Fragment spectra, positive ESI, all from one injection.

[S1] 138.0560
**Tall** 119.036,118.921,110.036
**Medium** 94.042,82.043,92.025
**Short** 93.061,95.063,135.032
Ion formula probably C7H8NO2+. (p = 0.61). tR 0.3 min.

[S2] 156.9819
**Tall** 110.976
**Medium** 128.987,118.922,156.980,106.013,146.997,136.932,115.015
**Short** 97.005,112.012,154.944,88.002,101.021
Reads as inorganic or metal-containing ion. (p = 0.80). tR 0.4 min.

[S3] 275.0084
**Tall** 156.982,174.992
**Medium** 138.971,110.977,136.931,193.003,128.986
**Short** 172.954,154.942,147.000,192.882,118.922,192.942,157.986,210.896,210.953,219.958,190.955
Reads as metal adduct ion. (p = 0.84). tR 0.4 min.

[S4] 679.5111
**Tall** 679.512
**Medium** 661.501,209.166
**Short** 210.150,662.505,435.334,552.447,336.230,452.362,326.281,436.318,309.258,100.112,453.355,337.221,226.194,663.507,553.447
[M+H]+ of C36H66N6O6; best candidate, uncertain: O=C1CCCCC(=O)NCCCCCCNC(=O)CCCCC(=O)NCCCCCCNC(=O)CCCCC(=O)NCCCCCCN1. (p = 0.60). tR 3.8 min.
Possible structures for C36H66N6O6 [M+H]+ (probability): O=C1CCCCC(=O)NCCCCCCNC(=O)CCCCC(=O)NCCCCCCNC(=O)CCCCC(=O)NCCCCCCN1: 60% | other: 40%
Assigned peaks: 100.112: C6H14N+ | 209.166: C12H21N2O+ | 210.150: C12H20NO2+ | 226.194: C12H24N3O+ | 326.281: C18H36N3O2+ | 452.362: C24H46N5O3+ | 661.501: C36H65N6O5+ (H2O lost) | 679.512: precursor

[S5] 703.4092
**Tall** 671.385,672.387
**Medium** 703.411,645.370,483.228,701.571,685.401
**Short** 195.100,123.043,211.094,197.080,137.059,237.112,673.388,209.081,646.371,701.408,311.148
Precursor loses H2O to 685.401, CH4O to 671.385. Tentative formulas, best first: C40H55N4O7+, score 0.10. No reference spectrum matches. tR 10.4 min.

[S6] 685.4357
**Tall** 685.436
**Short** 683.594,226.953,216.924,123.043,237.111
The ion is C42H63NaO4P+. This ion alone may not settle the call. tR 11.2 min.

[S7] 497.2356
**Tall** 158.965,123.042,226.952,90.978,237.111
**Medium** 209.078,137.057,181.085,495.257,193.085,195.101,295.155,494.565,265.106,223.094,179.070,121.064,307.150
No formula scored well. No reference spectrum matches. tR 11.8 min.

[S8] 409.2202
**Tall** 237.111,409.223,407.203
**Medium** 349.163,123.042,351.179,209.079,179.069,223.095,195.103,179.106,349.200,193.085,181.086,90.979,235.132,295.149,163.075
Precursor loses C2H4O2 to 349.200. Tentative formulas, best first: C17H33N2O9+, score 0.15. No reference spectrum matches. tR 12.0 min.

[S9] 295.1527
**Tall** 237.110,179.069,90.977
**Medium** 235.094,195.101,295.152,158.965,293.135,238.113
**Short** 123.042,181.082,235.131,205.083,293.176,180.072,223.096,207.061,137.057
Ion formula probably C14H24NaO5+. (p = 0.80). tR 12.0 min.
Possible structures for C14H24O5 [M+Na]+ (probability): 1,2-bis[(4S)-2,2-dimethyl-1,3-dioxolan-4-yl]but-3-en-2-ol, C=CC(O)(CC1COC(C)(C)O1)C1COC(C)(C)O1: 16% | other: 84%
Assigned peaks: 123.042: C5H8NaO2+ | 137.057: C6H10NaO2+ | 179.069: C8H12NaO3+ | 205.083: C10H14NaO3+ (C4H10O2 lost) | 235.094: C11H16NaO4+ (C3H8O lost) | 235.131: C12H20NaO3+ (C2H4O2 lost) | 237.110: C11H18NaO4+ (C3H6O lost) | 295.152: precursor

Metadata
Source given for the study: fish gut microbiome
MS platform: maXis
Method: maXis LC-MS/MS
Material: gut microbiome culture with seaweed
Study: Seaweed Digestion Cultures
